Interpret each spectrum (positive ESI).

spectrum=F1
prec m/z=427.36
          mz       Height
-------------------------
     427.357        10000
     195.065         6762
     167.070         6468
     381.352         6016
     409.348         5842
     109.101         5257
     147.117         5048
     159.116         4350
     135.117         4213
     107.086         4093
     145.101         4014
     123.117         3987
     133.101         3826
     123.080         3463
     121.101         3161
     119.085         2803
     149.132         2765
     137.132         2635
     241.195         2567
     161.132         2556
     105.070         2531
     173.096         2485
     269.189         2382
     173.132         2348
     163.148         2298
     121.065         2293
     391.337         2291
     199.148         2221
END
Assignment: Fragments with one fitting formula: 159.116 C12H15+, 147.117 C11H15+, 145.101 C11H13+, 135.117 C10H15+, 133.101 C10H13+, 123.117 C9H15+, 109.101 C8H13+, 107.086 C8H11+. Retention 6.2 min.

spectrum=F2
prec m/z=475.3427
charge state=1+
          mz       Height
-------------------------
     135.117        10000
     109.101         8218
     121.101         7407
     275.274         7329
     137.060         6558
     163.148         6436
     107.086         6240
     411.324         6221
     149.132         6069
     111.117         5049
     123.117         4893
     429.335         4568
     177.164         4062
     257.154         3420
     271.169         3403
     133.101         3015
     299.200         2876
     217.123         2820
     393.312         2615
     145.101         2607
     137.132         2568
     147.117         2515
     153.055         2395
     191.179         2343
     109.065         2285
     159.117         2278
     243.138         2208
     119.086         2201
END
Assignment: Fragments with one fitting formula: 163.148 C12H19+, 149.132 C11H17+, 135.117 C10H15+, 133.101 C10H13+, 123.117 C9H15+, 111.117 C8H15+, 109.101 C8H13+, 107.086 C8H11+. Retention 6.2 min.

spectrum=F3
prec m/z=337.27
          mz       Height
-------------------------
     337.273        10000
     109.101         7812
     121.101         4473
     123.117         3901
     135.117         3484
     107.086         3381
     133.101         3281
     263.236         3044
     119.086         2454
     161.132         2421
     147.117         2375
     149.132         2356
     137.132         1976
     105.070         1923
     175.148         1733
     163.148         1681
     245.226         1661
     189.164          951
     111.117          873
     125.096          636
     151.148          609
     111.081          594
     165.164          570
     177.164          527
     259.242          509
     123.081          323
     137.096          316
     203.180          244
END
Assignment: Fragments with one fitting formula: 137.132 C10H17+, 135.117 C10H15+, 133.101 C10H13+, 123.117 C9H15+, 119.086 C9H11+, 109.101 C8H13+, 107.086 C8H11+, 105.070 C8H9+. Retention 6.2 min.

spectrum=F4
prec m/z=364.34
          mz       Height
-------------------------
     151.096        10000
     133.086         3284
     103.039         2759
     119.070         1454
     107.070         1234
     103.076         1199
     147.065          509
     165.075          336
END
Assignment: Fragments with one fitting formula: 151.096 C6H15O4+, 147.065 C6H11O4+, 133.086 C6H13O3+, 119.070 C5H11O3+, 107.070 C4H11O3+, 103.076 C5H11O2+, 103.039 C4H7O3+. Retention 6.3 min.

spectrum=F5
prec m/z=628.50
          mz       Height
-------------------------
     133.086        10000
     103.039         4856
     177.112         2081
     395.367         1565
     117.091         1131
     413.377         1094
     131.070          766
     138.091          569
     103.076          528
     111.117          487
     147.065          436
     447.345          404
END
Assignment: Fragments with one fitting formula: 138.091 C8H12NO+, 133.086 C6H13O3+, 131.070 C6H11O3+, 117.091 C6H13O2+, 103.076 C5H11O2+, 103.039 C4H7O3+. Retention 6.2 min.

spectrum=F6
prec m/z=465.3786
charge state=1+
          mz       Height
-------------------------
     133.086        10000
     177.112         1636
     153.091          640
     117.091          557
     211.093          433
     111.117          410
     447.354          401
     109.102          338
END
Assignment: Fragments with one fitting formula: 133.086 C6H13O3+, 117.091 C6H13O2+. Retention 6.3 min.

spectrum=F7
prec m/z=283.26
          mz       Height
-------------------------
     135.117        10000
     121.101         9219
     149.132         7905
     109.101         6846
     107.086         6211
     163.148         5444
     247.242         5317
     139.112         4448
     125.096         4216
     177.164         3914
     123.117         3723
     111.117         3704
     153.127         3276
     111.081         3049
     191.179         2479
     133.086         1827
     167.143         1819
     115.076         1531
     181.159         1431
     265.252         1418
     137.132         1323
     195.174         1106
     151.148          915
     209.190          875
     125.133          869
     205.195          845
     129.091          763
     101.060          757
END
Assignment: No confident match or formula. Retention 6.2 min.

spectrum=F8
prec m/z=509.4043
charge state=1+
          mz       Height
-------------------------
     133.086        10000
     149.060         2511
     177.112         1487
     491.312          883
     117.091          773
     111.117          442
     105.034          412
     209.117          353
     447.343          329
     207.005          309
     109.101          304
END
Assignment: Fragments with one fitting formula: 133.086 C6H13O3+, 117.091 C6H13O2+. Retention 6.3 min.

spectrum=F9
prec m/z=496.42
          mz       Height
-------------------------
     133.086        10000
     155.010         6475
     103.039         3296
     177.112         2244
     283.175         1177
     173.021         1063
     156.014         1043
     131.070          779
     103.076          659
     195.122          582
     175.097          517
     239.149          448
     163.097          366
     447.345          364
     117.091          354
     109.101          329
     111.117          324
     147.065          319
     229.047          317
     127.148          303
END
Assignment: Fragments with one fitting formula: 133.086 C6H13O3+, 131.070 C6H11O3+, 103.076 C5H11O2+, 103.039 C4H7O3+. Retention 6.2 min.

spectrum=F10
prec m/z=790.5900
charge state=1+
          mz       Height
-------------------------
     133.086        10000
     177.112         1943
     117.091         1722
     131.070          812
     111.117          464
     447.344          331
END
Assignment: Fragments with one fitting formula: 133.086 C6H13O3+, 131.070 C6H11O3+, 117.091 C6H13O2+. Retention 6.2 min.

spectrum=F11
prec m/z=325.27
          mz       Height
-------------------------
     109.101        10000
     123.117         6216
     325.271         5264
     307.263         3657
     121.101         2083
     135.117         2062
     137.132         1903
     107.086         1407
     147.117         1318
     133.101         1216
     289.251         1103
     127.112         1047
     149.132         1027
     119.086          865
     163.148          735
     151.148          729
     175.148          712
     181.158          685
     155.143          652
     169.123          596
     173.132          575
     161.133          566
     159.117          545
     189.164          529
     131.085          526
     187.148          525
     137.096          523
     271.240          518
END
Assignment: Fragments with one fitting formula: 123.117 C9H15+, 119.086 C9H11+, 109.101 C8H13+, 107.086 C8H11+. Retention 6.3 min.

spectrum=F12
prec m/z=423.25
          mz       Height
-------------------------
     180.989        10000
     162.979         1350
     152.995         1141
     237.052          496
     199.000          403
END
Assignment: No annotation. Retention 6.2 min.

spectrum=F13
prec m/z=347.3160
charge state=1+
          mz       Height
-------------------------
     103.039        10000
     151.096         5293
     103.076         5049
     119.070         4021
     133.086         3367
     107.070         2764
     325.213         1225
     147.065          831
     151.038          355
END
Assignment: Fragments with one fitting formula: 151.096 C6H15O4+, 133.086 C6H13O3+, 119.070 C5H11O3+, 107.070 C4H11O3+, 103.076 C5H11O2+, 103.039 C4H7O3+. Retention 6.2 min.

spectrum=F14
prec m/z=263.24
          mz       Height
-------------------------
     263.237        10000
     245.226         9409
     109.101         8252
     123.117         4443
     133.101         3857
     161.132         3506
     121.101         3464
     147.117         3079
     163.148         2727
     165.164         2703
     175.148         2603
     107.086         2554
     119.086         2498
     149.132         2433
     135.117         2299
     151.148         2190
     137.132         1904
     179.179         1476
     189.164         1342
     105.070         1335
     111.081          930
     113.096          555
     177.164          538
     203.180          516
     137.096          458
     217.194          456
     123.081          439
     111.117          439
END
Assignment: Unassigned. Retention 6.2 min.

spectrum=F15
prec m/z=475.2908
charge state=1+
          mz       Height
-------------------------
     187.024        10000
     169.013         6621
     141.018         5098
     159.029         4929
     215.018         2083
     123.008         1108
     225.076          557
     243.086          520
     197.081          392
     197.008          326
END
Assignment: Fragments with one fitting formula: 159.029 C6H7O5+, 141.018 C6H5O4+. Retention 6.3 min.

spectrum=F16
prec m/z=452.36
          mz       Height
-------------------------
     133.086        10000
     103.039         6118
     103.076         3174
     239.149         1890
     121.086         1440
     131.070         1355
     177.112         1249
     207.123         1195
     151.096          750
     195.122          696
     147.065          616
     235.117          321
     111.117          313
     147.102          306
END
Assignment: Fragments with one fitting formula: 151.096 C6H15O4+, 147.065 C6H11O4+, 133.086 C6H13O3+, 131.070 C6H11O3+, 103.076 C5H11O2+, 103.039 C4H7O3+. Retention 6.2 min.

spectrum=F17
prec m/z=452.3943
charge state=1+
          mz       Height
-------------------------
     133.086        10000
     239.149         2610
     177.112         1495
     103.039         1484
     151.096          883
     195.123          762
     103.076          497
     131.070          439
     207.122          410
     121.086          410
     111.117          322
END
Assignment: Fragments with one fitting formula: 151.096 C6H15O4+, 133.086 C6H13O3+, 103.039 C4H7O3+. Retention 6.3 min.

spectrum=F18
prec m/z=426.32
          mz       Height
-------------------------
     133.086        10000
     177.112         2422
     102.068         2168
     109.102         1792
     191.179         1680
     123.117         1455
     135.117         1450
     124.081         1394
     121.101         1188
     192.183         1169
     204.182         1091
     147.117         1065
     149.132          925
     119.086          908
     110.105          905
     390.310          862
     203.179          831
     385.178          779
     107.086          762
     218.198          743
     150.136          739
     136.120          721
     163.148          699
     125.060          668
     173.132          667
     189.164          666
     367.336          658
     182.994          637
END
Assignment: Fragments with one fitting formula: 149.132 C11H17+, 147.117 C11H15+, 135.117 C10H15+, 133.086 C6H13O3+, 123.117 C9H15+, 119.086 C9H11+, 109.102 C8H13+, 107.086 C8H11+. Retention 6.2 min.

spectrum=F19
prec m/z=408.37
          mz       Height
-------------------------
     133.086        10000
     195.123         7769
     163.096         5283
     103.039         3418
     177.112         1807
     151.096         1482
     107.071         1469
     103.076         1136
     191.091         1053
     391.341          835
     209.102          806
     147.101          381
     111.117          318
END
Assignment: Fragments with one fitting formula: 163.096 C7H15O4+, 151.096 C6H15O4+, 133.086 C6H13O3+, 107.071 C4H11O3+, 103.076 C5H11O2+, 103.039 C4H7O3+. Retention 6.2 min.

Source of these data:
Organisms in the study include: Homo sapiens, Felis catus
Instrument: qExactive
Method: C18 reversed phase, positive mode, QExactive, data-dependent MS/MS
Extract: 70% methanol swab extract
Title: Fermentation Festival Samples GNPS
Accession: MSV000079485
